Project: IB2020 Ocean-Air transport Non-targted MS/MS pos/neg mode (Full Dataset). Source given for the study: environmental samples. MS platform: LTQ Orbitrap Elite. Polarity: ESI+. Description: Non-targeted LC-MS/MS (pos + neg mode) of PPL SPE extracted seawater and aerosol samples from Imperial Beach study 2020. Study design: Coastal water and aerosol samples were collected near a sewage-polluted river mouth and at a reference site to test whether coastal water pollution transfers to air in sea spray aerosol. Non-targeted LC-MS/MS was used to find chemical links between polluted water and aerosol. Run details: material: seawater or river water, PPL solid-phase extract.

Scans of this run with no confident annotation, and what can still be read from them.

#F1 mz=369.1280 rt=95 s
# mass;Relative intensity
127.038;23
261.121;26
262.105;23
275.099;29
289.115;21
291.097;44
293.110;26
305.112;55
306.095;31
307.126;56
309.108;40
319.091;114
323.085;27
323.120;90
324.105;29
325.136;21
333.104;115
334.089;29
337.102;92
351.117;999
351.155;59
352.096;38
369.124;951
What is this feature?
Mass differences fit H2O to 351.117. Candidate ion formulas, none certain: C16H21N2O8+ (55% of fragment height). If right, neutral C16H20N2O8, [M+H]+. Assuming C16H21N2O8+: fragments: 351.117 C16H19N2O7+, 319.091 C15H15N2O6+, 307.126 C15H19N2O5+, 305.112 C15H17N2O5+. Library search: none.

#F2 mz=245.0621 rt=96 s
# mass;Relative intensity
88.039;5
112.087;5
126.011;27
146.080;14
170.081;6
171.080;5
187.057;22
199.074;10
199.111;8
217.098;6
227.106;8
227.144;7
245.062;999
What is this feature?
Fragments with one fitting formula: 88.039 C3H6NO2+. No formula scored well. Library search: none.

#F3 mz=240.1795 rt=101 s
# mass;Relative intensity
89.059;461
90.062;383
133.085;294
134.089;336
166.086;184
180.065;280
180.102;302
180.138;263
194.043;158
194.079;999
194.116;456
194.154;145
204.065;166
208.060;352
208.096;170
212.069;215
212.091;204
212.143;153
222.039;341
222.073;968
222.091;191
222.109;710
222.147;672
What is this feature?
The ion is C10H26NO5+. A better scan would help confirm this.

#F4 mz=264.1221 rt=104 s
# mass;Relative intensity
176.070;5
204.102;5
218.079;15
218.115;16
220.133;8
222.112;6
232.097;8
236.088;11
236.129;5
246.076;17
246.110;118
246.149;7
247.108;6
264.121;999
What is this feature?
Best ion formula, uncertain: C14H18NO4+. Another ion of the same compound would help confirm this.
Assigned peaks: 176.070 = C10H10NO2+ | 218.079 = C12H12NO3+ | 246.110 = C14H16NO3+ | 264.121 = C14H18NO4+ (precursor)

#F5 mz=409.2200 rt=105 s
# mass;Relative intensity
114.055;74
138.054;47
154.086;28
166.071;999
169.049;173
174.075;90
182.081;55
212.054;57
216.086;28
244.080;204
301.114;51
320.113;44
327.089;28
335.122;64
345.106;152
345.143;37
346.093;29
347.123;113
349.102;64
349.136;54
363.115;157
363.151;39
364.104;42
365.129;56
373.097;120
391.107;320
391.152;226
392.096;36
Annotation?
Fragments with one fitting formula: 174.075 C7H12NO4+, 169.049 C8H9O4+, 166.071 C6H8N5O+, 114.055 C5H8NO2+. No formula scored well. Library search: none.

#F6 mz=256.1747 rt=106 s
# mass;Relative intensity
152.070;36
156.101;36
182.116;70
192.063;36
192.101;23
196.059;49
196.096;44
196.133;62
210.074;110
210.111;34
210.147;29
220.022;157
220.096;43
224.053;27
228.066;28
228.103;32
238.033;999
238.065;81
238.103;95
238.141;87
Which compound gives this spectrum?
The ion is C10H26NO6+. Another ion of the same compound would help confirm this.

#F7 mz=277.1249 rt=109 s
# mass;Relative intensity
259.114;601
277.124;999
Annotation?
Ion C10H22NaO7+, likely [M+Na]+ of C10H22O7; structure open. A better scan would help confirm this.
Assigned peaks: 259.114 = C10H20NaO6+ | 277.124 = C10H22NaO7+ (precursor)

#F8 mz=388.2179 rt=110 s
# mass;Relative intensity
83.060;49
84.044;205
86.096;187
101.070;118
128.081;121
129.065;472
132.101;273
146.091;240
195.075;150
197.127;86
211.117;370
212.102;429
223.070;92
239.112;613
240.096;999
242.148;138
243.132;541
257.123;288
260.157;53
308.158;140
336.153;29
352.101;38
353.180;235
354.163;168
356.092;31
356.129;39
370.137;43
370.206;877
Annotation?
Tentatively Gln-Gln-Ile, CCC(C)C(NC(=O)C(CCC(N)=O)NC(=O)C(N)CCC(N)=O)C(=O)O or a related isomer (C16H29N5O6, [M+H]+).
Assigned peaks: 83.060 = C4H7N2+ | 84.044 = C4H6NO+ | 86.096 = C5H12N+ | 101.070 = C4H9N2O+ | 128.081 = C5H10N3O+ | 129.065 = C5H9N2O2+ | 132.101 = C6H14NO2+ | 146.091 = C5H12N3O2+ | 195.075 = C9H11N2O3+ | 197.127 = C10H17N2O2+ | 211.117 = C9H15N4O2+ | 212.102 = C9H14N3O3+ | 239.112 = C10H15N4O3+ | 240.096 = C10H14N3O4+ | 242.148 = C11H20N3O3+ | 243.132 = C11H19N2O4+ | 257.123 = C10H17N4O4+ | 308.158 = C15H22N3O4+ | 353.180 = C16H25N4O5+ | 370.206 = C16H28N5O5+
Candidates for C16H29N5O6 [M+H]+, with the chance of each: Gln-Gln-Leu, CC(C)CC(NC(=O)C(CCC(N)=O)NC(=O)C(N)CCC(N)=O)C(=O)O: 28% | Gln-Gln-Ile, CCC(C)C(NC(=O)C(CCC(N)=O)NC(=O)C(N)CCC(N)=O)C(=O)O: 15% | none of these: 57%

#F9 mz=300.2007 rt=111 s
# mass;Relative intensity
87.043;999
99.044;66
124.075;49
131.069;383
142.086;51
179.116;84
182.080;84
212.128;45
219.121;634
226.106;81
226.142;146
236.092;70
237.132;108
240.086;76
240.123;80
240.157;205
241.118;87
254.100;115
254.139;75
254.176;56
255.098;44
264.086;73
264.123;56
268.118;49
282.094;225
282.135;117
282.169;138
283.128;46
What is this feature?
[M+NH4]+ of C12H26O7; best candidate, uncertain: Hexaethylene glycol, OCCOCCOCCOCCOCCOCCO. A better scan would help confirm this.
Assigned peaks: 87.043 = C4H7O2+ | 99.044 = C5H7O2+ | 131.069 = C6H11O3+ | 212.128 = C11H18NO3+ | 219.121 = C10H19O5+ | 237.132 = C10H21O6+
Candidates for C12H26O7 [M+NH4]+, with the chance of each: Hexaethylene glycol, OCCOCCOCCOCCOCCOCCO: 57% | none of these: 43%

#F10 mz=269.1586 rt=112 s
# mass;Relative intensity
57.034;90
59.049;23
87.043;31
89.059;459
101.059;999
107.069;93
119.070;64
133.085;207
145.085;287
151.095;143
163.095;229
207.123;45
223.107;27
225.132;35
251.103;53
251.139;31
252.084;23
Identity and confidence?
Candidate ion formulas, none certain: C11H25O7+ (78% of fragment height). If right, neutral C11H24O7, [M+H]+. Assuming C11H25O7+: peaks explained: 163.095 C7H15O4+, 151.095 C6H15O4+, 145.085 C7H13O3+, 133.085 C6H13O3+, 119.070 C5H11O3+, 107.069 C4H11O3+, 101.059 C5H9O2+, 89.059 C4H9O2+, 57.034 C3H5O+. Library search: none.

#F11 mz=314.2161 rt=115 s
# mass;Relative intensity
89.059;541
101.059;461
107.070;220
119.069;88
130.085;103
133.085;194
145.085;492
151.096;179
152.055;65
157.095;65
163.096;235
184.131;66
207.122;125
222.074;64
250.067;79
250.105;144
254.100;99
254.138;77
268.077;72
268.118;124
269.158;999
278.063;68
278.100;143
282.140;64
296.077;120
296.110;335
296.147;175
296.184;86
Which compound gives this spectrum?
Ion C13H32NO7+, likely [M+NH4]+ of C13H28O7; structure open.
Assigned peaks: 89.059 = C4H9O2+ | 101.059 = C5H9O2+ | 107.070 = C4H11O3+ | 119.069 = C5H11O3+ | 133.085 = C6H13O3+ | 145.085 = C7H13O3+ | 151.096 = C6H15O4+ | 152.055 = C4H10NO5+ | 163.096 = C7H15O4+ | 184.131 = C10H18NO2+ | 269.158 = C11H25O7+

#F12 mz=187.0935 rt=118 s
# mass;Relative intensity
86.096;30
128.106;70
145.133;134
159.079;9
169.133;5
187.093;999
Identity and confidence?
No formula scored well. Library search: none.

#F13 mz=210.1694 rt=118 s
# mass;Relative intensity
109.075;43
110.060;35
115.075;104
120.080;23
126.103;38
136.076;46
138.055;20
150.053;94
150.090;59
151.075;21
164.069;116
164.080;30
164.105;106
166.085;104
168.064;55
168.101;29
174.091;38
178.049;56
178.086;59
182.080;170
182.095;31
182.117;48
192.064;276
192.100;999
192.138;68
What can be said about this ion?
Best ion formula, uncertain: C9H24NO4+. Another ion of the same compound would help confirm this.

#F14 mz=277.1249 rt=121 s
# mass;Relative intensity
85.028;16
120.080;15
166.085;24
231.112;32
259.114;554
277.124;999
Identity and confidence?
Ion C10H22NaO7+, likely [M+Na]+ of C10H22O7; structure open. A better scan would help confirm this.
Assigned peaks: 259.114 = C10H20NaO6+ | 277.124 = C10H22NaO7+ (precursor)

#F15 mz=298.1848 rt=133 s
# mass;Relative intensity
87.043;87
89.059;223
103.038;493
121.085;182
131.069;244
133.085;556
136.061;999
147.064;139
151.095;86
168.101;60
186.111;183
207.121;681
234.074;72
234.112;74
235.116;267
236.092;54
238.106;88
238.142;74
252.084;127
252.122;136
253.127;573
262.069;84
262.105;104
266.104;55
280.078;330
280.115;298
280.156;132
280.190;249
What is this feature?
Ion C12H28NO7+, likely [M+NH4]+ of C12H24O7; structure open.
Assigned peaks: 87.043 = C4H7O2+ | 89.059 = C4H9O2+ | 103.038 = C4H7O3+ | 121.085 = C5H13O3+ | 131.069 = C6H11O3+ | 133.085 = C6H13O3+ | 147.064 = C6H11O4+ | 151.095 = C6H15O4+ | 168.101 = C9H14NO2+ | 186.111 = C9H16NO3+ | 207.121 = C9H19O5+ | 235.116 = C10H19O6+ | 253.127 = C10H21O7+
Candidates for C12H24O7 [M+NH4]+, with the chance of each: CCOC(=O)COCCOCCOCCOCCO: 26% | none of these: 74%

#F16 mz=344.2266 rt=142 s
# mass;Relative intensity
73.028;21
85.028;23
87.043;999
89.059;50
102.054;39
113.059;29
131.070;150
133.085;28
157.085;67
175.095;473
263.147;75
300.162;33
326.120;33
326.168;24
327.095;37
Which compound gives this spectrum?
[M+NH4]+ of C14H30O8, probably heptaethylene glycol, OCCOCCOCCOCCOCCOCCOCCO. Class: Organooxygen compounds.
Assigned peaks: 87.043 = C4H7O2+ | 89.059 = C4H9O2+ (piece *CCOCCO) | 131.070 = C6H11O3+ | 157.085 = C8H13O3+ | 175.095 = C8H15O4+ | 263.147 = C12H23O6+
Candidates for C14H30O8 [M+NH4]+, with the chance of each: heptaethylene glycol, OCCOCCOCCOCCOCCOCCOCCO: 80% | none of these: 20%

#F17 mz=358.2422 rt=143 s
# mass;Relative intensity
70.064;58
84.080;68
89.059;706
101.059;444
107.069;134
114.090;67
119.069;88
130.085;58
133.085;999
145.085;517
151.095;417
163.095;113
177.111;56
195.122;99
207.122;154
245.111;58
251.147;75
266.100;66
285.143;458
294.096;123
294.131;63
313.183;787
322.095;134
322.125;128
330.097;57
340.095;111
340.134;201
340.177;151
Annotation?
Ion C15H36NO8+, likely [M+NH4]+ of C15H32O8; structure open.
Assigned peaks: 89.059 = C4H9O2+ | 101.059 = C5H9O2+ | 107.069 = C4H11O3+ | 119.069 = C5H11O3+ | 133.085 = C6H13O3+ | 145.085 = C7H13O3+ | 151.095 = C6H15O4+ | 163.095 = C7H15O4+ | 177.111 = C8H17O4+ | 195.122 = C8H19O5+ | 313.183 = C13H29O8+

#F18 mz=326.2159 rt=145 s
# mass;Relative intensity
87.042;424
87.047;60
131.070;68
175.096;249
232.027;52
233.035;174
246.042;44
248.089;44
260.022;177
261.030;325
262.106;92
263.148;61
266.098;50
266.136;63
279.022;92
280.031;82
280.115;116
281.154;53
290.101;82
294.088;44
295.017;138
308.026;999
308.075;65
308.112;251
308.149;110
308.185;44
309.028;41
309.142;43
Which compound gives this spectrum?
Ion C14H32NO7+, likely [M+NH4]+ of C14H28O7; structure open.

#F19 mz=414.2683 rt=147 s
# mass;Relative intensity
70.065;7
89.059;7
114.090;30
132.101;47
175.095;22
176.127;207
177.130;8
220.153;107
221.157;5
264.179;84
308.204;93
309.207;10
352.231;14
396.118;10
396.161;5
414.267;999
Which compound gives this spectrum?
Ion C18H40NO9+, likely [M+H]+ of C18H39NO9; structure open.
Assigned peaks: 114.090 = C6H12NO+ | 132.101 = C6H14NO2+ | 175.095 = C8H15O4+ | 176.127 = C8H18NO3+ | 220.153 = C10H22NO4+ | 264.179 = C12H26NO5+ | 308.204 = C14H30NO6+ | 352.231 = C16H34NO7+ | 414.267 = C18H40NO9+ (precursor)
Candidates for C18H39NO9 [M+H]+, with the chance of each: OCCOCCOCCNCCOCCOCCOCCOCCOCCO: 19% | OCCOCCOCCN(CCOCCOCCO)CCOCCOCCO: 11% | OCCOCCOCCOCCOCCN(CCOCCO)CCOCCO (in silico): 3% | none of these: 67%
